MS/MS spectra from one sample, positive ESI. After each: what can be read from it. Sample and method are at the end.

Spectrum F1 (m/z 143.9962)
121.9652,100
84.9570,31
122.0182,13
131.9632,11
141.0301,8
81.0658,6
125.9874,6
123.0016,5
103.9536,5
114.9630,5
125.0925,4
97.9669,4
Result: Likely inorganic or metal-containing ion. RT = 156 s

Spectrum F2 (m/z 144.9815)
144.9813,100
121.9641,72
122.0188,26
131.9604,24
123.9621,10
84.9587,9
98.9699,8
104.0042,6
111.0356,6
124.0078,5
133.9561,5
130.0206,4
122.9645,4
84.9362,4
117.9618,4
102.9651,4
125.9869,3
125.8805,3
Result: Likely inorganic or metal-containing ion. A better scan would help confirm this. RT = 159 s

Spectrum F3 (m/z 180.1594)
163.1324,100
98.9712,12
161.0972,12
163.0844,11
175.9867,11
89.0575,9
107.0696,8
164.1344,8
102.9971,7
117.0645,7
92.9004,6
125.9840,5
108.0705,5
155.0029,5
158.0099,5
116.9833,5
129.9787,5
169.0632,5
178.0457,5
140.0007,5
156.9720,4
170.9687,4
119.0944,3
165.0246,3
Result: Best ion formula, uncertain: C8H22NO3+. RT = 179 s.
Assigned peaks: m/z 163.1324 C8H19O3+ loss of NH3; m/z 107.0696 C4H11O3+ loss of C4H11N

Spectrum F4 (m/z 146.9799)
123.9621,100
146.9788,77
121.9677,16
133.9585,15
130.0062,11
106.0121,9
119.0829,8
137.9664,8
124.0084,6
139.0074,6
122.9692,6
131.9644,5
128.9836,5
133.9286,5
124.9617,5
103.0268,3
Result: Likely inorganic or metal-containing ion. RT = 202 s

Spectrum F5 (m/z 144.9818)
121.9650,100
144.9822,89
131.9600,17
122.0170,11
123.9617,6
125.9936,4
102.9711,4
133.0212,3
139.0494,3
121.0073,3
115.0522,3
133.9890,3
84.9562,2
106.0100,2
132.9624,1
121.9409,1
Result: Likely inorganic or metal-containing ion. A better scan would help confirm this. RT = 209 s

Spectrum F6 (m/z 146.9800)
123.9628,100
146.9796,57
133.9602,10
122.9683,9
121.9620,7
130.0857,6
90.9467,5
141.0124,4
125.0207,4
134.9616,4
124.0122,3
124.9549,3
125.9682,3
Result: Likely inorganic or metal-containing ion. RT = 253 s

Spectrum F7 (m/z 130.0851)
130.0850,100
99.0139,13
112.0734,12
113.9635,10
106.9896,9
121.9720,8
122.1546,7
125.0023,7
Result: Best ion formula, uncertain: C6H12NO2+. A better scan would help confirm this. RT = 255 s

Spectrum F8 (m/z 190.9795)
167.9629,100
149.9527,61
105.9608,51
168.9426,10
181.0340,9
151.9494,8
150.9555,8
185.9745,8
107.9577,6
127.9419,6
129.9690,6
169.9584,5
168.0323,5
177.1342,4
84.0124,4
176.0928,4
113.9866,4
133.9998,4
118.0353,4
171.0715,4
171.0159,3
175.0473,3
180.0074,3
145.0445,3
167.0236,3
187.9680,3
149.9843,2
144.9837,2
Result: Likely inorganic or metal-containing ion. RT = 257 s

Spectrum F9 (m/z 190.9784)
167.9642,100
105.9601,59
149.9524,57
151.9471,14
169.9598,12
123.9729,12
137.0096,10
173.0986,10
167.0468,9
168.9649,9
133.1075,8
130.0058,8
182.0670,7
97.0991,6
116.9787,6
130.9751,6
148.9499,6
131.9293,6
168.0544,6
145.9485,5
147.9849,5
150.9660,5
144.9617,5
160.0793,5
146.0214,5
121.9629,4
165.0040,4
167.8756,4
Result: Likely inorganic or metal-containing ion. RT = 283 s

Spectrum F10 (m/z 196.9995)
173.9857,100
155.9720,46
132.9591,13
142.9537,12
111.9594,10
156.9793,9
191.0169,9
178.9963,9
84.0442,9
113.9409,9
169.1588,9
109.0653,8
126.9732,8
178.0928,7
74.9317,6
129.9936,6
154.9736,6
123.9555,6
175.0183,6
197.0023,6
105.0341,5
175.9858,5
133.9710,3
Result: Likely inorganic or metal-containing ion. RT = 301 s

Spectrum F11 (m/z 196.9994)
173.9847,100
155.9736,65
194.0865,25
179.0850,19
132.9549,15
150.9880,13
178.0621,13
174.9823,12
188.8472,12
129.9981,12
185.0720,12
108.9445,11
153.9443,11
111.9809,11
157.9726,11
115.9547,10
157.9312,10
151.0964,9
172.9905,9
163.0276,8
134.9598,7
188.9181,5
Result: Likely inorganic or metal-containing ion. A better scan would help confirm this. RT = 329 s

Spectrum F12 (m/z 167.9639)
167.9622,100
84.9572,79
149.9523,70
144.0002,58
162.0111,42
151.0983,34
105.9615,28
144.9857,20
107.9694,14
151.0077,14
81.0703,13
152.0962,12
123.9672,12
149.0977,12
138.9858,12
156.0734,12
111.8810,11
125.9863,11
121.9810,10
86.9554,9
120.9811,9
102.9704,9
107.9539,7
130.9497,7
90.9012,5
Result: Losses from the precursor: H2O to 149.9523. RT = 341 s

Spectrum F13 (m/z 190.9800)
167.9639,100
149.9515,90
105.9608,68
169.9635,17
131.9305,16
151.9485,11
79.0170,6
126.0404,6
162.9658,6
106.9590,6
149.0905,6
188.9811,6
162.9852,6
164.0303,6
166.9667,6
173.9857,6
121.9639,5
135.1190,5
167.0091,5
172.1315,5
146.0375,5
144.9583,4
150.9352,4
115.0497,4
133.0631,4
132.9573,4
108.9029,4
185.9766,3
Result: Likely inorganic or metal-containing ion. RT = 348 s

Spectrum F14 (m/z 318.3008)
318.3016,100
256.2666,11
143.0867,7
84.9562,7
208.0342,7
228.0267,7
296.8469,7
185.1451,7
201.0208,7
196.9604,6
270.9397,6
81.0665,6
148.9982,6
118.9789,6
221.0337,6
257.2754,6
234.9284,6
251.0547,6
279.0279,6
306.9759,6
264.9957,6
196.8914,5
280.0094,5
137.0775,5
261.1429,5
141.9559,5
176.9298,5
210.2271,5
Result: Best ion formula, uncertain: C18H40NO3+. This spectrum alone may not be enough to confirm it. RT = 349 s

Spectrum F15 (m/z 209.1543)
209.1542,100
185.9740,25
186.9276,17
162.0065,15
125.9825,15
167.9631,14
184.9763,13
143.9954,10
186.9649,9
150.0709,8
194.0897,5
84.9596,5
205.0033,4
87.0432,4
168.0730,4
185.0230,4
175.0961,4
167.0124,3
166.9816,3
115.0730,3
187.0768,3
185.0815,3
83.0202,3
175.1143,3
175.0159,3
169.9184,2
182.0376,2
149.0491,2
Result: Best ion formula, uncertain: C13H21O2+. This spectrum alone may not be enough to confirm it. RT = 354 s

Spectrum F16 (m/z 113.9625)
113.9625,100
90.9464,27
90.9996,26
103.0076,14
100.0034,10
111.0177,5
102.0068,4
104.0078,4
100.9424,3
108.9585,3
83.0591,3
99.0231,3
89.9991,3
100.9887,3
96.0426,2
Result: Likely inorganic or metal-containing ion. A better scan would help confirm this. RT = 380 s

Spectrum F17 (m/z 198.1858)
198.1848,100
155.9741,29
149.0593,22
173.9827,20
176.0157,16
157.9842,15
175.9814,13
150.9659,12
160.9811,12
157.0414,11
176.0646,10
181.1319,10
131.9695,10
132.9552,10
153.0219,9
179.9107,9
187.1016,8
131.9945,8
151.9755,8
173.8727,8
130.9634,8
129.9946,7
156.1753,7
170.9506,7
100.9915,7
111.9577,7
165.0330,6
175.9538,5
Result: Losses from the precursor: C2H2O to 156.1753. RT = 385 s

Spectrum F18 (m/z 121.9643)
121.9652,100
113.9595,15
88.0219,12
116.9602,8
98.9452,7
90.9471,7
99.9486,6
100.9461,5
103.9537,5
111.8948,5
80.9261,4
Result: Likely inorganic or metal-containing ion. A better scan would help confirm this. RT = 399 s

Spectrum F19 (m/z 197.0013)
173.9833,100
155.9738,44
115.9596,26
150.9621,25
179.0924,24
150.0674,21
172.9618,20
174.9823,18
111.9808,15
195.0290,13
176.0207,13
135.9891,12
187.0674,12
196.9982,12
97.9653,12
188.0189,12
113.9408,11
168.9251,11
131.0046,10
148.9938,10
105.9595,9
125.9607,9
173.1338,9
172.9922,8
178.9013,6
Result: Likely inorganic or metal-containing ion. A better scan would help confirm this. RT = 425 s

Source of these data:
Instrument: maXis
Sample metadata: run type: blank
Dataset: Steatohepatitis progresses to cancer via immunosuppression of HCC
Tags: HCC, NAFLD, NASH
Repository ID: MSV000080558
